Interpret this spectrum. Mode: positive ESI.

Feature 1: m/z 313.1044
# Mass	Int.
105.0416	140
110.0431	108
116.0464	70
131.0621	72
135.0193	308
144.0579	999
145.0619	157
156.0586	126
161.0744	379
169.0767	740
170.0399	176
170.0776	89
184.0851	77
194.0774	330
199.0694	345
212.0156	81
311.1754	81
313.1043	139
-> No annotation. Retention 3.0 min.

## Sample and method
Study organism: Several mushrooms species
Instrument: impact HD
Study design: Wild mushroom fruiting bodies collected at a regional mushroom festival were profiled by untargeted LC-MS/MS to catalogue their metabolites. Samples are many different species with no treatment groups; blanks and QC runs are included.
Material: mushroom fruiting body tissue
Setting: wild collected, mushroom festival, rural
Extract: methanol
Data set: Mount Pisgah Mushrooms 2019 Samples
Tags: Mushrooms, Mount Pisgah
